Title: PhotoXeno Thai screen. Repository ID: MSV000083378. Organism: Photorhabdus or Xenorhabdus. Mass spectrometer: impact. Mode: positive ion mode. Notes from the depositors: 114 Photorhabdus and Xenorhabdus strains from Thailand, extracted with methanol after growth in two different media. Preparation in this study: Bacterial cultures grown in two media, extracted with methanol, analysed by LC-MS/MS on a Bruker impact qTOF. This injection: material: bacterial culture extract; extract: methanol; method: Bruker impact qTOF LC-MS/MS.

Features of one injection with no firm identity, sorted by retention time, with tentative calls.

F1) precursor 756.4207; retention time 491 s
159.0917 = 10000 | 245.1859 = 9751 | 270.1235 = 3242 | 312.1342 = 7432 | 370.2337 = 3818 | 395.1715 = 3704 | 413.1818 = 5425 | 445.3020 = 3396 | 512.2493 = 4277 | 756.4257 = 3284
[M+H]+ of C38H57N7O9; a weak lead is CCC(C)C1NC(=O)C(C(C)C)NC(=O)C(C(C)O)NC(=O)C(Cc2c[nH]c3ccccc23)NC(=O)C(NC(C)=O)C(C)OC(=O)C(CC(C)C)NC1=O or something close to it. Likely class: Peptidomimetics. Estimated probability 0.52.
Annotated peaks: 756.4257 C38H58N7O9+ (precursor) | 159.0917 C10H11N2+
Chance of each structure for C38H57N7O9 [M+H]+: CCC(C)C1NC(=O)C(C(C)C)NC(=O)C(C(C)O)NC(=O)C(Cc2c[nH]c3ccccc23)NC(=O)C(NC(C)=O)C(C)OC(=O)C(CC(C)C)NC1=O (38%) | not listed (62%)

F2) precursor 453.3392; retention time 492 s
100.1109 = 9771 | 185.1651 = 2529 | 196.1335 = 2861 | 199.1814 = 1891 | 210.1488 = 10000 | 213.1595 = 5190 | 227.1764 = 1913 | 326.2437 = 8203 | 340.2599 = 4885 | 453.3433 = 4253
Tentative composition C24H45N4O4+. Estimated probability 0.55.
Annotated peaks: 453.3433 C24H45N4O4+ (precursor) | 213.1595 C11H21N2O2+ | 210.1488 C12H20NO2+ | 199.1814 C11H23N2O+ | 196.1335 C11H18NO2+ | 185.1651 C10H21N2O+ | 100.1109 C6H14N+

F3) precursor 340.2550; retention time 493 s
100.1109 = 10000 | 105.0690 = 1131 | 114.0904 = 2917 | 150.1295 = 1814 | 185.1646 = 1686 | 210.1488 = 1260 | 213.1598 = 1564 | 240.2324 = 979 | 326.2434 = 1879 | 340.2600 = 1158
Tentative formulas, best first: C18H34N3O3+ (84% of fragment height). Low-mass fragments fit 100.1109 C6H14N+.

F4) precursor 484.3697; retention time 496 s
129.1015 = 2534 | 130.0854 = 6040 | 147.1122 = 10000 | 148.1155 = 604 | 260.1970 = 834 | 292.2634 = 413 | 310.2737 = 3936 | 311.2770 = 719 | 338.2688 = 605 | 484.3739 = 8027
Ion C26H50N3O5+, likely [M+H]+ of C26H49N3O5; structure open. Estimated probability 0.85.
Annotated peaks: 484.3739 C26H50N3O5+ (precursor) | 338.2688 C20H36NO3+ | 310.2737 C19H36NO2+ | 292.2634 C19H34NO+ | 147.1122 C6H15N2O2+ | 130.0854 C6H12NO2+ | 129.1015 C6H13N2O+

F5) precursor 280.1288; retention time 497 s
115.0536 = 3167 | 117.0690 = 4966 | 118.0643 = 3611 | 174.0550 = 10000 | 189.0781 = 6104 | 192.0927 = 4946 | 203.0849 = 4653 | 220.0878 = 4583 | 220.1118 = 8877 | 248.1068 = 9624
Tentative formulas, best first: C18H18NO2+ (96% of fragment height).

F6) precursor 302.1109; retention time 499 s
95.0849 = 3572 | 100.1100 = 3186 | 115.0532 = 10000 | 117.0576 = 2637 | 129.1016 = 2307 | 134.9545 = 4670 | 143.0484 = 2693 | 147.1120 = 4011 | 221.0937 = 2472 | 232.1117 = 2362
Low-mass fragments fit 100.1100 C6H14N+.

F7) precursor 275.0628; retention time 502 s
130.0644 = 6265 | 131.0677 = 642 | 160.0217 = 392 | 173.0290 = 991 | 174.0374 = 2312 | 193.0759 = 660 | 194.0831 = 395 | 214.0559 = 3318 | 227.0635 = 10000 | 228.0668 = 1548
Tentative formulas, best first: C13H11N2O5+ (95% of fragment height); C17H11N2S+ (93% of fragment height). Top candidate: [M+H]+ of C13H10N2O5.

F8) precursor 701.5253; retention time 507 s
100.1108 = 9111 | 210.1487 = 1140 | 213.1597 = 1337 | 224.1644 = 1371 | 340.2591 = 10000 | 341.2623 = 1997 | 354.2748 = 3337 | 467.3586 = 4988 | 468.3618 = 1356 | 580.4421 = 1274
Likely Rhabdopeptide 700.5, CNC(C(=O)N(C)C(CC(C)C)C(=O)N(C)C(C(=O)N(C)C(C(=O)N(C)C(C(=O)NCCc1ccccc1)C(C)C)C(C)C)C(C)C)C(C)C or a close isomer (C39H68N6O5, [M+H]+). Estimated probability 0.78.
Annotated peaks: 224.1644 C13H22NO2+ | 213.1597 C11H21N2O2+ | 210.1487 C12H20NO2+ | 100.1108 C6H14N+

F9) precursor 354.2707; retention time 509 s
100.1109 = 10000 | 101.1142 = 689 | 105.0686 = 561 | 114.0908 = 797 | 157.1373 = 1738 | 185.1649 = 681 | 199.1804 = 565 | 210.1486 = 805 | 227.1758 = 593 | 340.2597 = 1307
Tentative formulas, best first: C19H36N3O3+ (87% of fragment height). Low-mass fragments fit 100.1109 C6H14N+.

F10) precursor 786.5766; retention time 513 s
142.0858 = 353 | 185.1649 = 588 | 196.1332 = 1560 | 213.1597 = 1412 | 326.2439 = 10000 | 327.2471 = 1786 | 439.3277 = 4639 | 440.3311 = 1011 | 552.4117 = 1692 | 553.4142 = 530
[M+H]+ of C43H75N7O6; a weak lead is CNC(C(=O)NC(C(=O)N(C)C(C(=O)N(C)C(C(=O)N(C)C(C(=O)N(C)C(C(=O)NCCc1ccccc1)C(C)C)C(C)C)C(C)C)C(C)C)C(C)C)C(C)C or something close to it. Likely class: Carboxylic acids and derivatives. Estimated probability 0.51.
Annotated peaks: 213.1597 C11H21N2O2+ | 196.1332 C11H18NO2+ | 185.1649 C10H21N2O+
Chance of each structure for C43H75N7O6 [M+H]+: CNC(C(=O)NC(C(=O)N(C)C(C(=O)N(C)C(C(=O)N(C)C(C(=O)N(C)C(C(=O)NCCc1ccccc1)C(C)C)C(C)C)C(C)C)C(C)C)C(C)C)C(C)C (33%) | CC(C)C(N)C(=O)N(C)C(C(=O)N(C)C(C(=O)N(C)C(C(=O)N(C)C(C(=O)N(C)C(C(=O)NCCc1ccccc1)C(C)C)C(C)C)C(C)C)C(C)C)C(C)C (in silico) (4%) | not listed (63%)

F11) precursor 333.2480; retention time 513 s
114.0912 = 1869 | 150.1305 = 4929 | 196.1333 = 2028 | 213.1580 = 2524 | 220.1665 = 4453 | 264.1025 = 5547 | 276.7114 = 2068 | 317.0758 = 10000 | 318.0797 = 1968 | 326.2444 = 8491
No annotation.

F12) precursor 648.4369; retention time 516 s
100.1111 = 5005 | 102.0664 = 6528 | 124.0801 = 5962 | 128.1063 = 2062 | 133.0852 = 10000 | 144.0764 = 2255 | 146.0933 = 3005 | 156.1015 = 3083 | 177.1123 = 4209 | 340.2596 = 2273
Low-mass fragments fit 100.1111 C6H14N+.

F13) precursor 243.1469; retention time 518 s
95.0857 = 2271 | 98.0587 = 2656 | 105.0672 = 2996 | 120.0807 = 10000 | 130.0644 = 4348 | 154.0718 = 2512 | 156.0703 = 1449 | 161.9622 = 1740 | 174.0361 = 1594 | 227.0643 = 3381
Tentative composition C15H19N2O+. This scan alone may not settle the call. Some main peaks are unassigned, so the spectrum may be mixed.

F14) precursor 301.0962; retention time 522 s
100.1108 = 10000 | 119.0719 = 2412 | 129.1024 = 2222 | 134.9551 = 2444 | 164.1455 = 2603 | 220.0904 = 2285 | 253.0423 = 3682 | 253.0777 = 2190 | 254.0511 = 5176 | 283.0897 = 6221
Tentative composition C16H14FN2O3+.

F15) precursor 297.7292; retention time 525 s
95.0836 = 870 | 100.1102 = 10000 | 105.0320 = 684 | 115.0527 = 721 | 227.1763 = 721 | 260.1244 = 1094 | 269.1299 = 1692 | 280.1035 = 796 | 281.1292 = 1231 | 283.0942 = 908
Not annotated.

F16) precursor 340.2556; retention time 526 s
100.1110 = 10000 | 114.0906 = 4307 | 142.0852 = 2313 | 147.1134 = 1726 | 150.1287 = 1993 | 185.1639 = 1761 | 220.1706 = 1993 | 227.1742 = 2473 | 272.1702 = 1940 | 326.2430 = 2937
Tentative formulas, best first: C18H34N3O3+ (71% of fragment height). Low-mass fragments fit 150.1287 C10H16N+, 100.1110 C6H14N+.

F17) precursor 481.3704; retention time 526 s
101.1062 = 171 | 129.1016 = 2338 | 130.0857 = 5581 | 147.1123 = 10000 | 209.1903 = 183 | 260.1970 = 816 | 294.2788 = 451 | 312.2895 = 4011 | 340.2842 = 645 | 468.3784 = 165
Tentative composition C26H49N4O4+. Estimated probability 0.54.
Annotated peaks: 340.2842 C20H38NO3+ | 312.2895 C19H38NO2+ | 294.2788 C19H36NO+ | 147.1123 C6H15N2O2+ | 130.0857 C6H12NO2+ | 129.1016 C6H13N2O+

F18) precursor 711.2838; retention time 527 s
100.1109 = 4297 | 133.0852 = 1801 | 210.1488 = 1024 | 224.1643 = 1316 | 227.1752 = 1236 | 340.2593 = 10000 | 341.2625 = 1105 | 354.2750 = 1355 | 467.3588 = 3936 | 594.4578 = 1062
Tentative composition C39H40N6NaO6+. This scan alone may not settle the call.

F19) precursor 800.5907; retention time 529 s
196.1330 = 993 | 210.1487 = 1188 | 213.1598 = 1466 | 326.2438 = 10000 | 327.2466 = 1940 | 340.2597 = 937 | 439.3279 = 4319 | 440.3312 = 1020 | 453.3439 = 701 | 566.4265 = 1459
Ion C44H78N7O6+, likely [M+H]+ of C44H77N7O6; structure open. Likely class: Carboxylic acids and derivatives. Estimated probability 0.78.
Annotated peaks: 213.1598 C11H21N2O2+ | 210.1487 C12H20NO2+ | 196.1330 C11H18NO2+
Chance of each structure for C44H77N7O6 [M+H]+: CNC(C(=O)NC(C(=O)N(C)C(C(=O)N(C)C(C(=O)N(C)C(C(=O)N(C)C(CC(C)C)C(=O)NCCc1ccccc1)C(C)C)C(C)C)C(C)C)C(C)C)C(C)C (in silico) (12%) | Rhabdopeptide 5, CNC(CC(C)C)C(=O)N(C)C(C(=O)NC(C(=O)N(C)C(C(=O)N(C)C(C(=O)N(C)C(C(=O)NCCc1ccccc1)C(C)C)C(C)C)C(C)C)C(C)C)C(C)C (6%) | not listed (82%)

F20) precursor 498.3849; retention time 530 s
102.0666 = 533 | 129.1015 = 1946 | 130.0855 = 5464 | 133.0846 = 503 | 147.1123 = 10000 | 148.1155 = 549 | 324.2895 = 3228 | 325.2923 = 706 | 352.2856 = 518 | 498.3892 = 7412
Ion C27H52N3O5+, likely [M+H]+ of C27H51N3O5; structure open. Estimated probability 0.80.
Annotated peaks: 498.3892 C27H52N3O5+ (precursor) | 324.2895 C20H38NO2+ | 147.1123 C6H15N2O2+ | 130.0855 C6H12NO2+ | 129.1015 C6H13N2O+ | 102.0666 C3H8N3O+

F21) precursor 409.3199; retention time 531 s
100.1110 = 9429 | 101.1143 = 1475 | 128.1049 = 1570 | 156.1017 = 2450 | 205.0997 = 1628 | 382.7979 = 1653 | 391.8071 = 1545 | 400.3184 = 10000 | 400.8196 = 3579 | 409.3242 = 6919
Low-mass fragments fit 100.1110 C6H14N+.

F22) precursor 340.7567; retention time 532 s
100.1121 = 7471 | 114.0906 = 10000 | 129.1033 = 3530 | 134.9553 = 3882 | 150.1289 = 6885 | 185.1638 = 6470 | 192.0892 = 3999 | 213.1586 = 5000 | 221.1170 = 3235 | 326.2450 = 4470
Low-mass fragments fit 129.1033 C6H13N2O+, 100.1121 C6H14N+.

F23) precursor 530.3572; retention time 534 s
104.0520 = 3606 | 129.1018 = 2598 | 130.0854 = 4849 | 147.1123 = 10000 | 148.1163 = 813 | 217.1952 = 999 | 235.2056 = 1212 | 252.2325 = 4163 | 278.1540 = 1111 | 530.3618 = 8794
Tentative composition C27H52N3O5S+. Estimated probability 0.65.
Annotated peaks: 530.3618 C27H52N3O5S+ (precursor) | 252.2325 C16H30NO+ | 235.2056 C16H27O+ | 147.1123 C6H15N2O2+ | 130.0854 C6H12NO2+ | 129.1018 C6H13N2O+ | 104.0520 C4H10NS+
Chance of each structure for C27H51N3O5S [M+H]+: CCCCCCC=CCCCCCC(O)CC(=O)NC(CCSC)C(=O)NC(CCCCN)C(=O)O (in silico) (19%) | not listed (81%)

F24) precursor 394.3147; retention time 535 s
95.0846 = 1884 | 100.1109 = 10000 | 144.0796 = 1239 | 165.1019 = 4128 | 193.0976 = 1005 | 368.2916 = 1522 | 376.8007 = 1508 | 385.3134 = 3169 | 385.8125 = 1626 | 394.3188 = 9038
Low-mass fragments fit 100.1109 C6H14N+.

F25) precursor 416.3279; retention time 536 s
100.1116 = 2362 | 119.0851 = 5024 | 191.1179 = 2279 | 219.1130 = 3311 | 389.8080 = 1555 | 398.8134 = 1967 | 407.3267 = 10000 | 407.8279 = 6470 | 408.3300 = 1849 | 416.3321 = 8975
Low-mass fragments fit 100.1116 C6H14N+.

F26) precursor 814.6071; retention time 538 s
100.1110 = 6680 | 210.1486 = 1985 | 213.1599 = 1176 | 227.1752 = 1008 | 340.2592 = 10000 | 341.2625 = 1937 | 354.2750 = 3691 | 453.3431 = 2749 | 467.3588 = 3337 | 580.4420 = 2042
Tentative composition C45H80N7O6+. Estimated probability 0.54.
Annotated peaks: 227.1752 C12H23N2O2+ | 213.1599 C11H21N2O2+ | 210.1486 C12H20NO2+ | 100.1110 C6H14N+

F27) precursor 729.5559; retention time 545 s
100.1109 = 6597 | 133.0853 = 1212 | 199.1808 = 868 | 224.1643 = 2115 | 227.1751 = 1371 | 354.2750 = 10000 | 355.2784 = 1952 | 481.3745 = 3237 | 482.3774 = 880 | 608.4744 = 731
Ion C41H73N6O5+, likely [M+H]+ of C41H72N6O5; structure open. Likely class: Carboxylic acids and derivatives. Estimated probability 0.82.
Annotated peaks: 227.1751 C12H23N2O2+ | 224.1643 C13H22NO2+ | 199.1808 C11H23N2O+ | 100.1109 C6H14N+
Chance of each structure for C41H72N6O5 [M+H]+: CNC(CC(C)C)C(=O)N(C)C(CC(C)C)C(=O)NC(C(=O)N(C)C(CC(C)C)C(=O)N(C)C(CC(C)C)C(=O)NCCc1ccccc1)C(C)C (6%) | CNC(CC(C)C)C(=O)NC(C(=O)N(C)C(CC(C)C)C(=O)N(C)C(CC(C)C)C(=O)N(C)C(CC(C)C)C(=O)NCCc1ccccc1)C(C)C (in silico) (6%) | not listed (88%)

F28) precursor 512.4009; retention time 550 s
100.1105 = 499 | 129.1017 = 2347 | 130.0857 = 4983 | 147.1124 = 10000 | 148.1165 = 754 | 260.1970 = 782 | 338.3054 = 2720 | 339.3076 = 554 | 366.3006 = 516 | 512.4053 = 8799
Ion C28H54N3O5+, likely [M+H]+ of C28H53N3O5; structure open. Estimated probability 0.83.
Annotated peaks: 512.4053 C28H54N3O5+ (precursor) | 338.3054 C21H40NO2+ | 147.1124 C6H15N2O2+ | 130.0857 C6H12NO2+ | 129.1017 C6H13N2O+ | 100.1105 C6H14N+

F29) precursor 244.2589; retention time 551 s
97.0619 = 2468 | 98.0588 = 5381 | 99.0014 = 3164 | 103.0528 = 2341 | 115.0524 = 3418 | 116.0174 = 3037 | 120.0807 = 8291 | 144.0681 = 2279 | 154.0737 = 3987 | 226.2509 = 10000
No confident match or formula.

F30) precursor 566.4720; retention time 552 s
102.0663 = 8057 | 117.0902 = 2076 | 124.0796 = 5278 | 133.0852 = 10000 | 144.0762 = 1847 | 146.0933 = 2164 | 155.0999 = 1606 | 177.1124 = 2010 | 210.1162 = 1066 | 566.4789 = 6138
Ion C34H64NO5+, likely [M+NH4]+ of C34H60O5; structure open. This scan alone may not settle the call. Estimated probability 0.71.
Annotated peaks: 566.4789 C34H64NO5+ (precursor) | 117.0902 C6H13O2+

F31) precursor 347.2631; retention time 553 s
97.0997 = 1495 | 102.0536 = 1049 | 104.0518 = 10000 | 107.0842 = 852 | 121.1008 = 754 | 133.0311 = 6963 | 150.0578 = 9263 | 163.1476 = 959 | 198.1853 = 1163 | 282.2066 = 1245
Low-mass fragments fit 102.0536 C4H8NO2+, 97.0997 C7H13+.

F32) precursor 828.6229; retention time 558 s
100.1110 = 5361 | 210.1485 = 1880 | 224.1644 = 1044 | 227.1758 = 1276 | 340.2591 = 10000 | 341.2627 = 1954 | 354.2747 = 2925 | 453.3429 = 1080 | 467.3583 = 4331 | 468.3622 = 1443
Tentative composition C46H82N7O6+. Estimated probability 0.51.
Annotated peaks: 224.1644 C13H22NO2+ | 210.1485 C12H20NO2+ | 100.1110 C6H14N+

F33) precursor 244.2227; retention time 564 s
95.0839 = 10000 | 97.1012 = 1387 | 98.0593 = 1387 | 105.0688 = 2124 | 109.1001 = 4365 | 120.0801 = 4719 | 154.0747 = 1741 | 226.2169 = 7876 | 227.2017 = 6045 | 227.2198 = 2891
Tentative formulas, best first: C14H30NO2+ (72% of fragment height).

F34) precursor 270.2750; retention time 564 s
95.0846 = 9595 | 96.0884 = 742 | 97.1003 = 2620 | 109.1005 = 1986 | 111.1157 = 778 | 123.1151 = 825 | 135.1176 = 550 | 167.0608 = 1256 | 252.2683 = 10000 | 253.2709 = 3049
Tentative composition C17H36NO+. This scan alone may not settle the call. Estimated probability 0.75.
Annotated peaks: 252.2683 C17H34N+ loss of H2O | 135.1176 C10H15+ | 123.1151 C9H15+ | 111.1157 C8H15+ | 109.1005 C8H13+ | 97.1003 C7H13+ | 95.0846 C7H11+
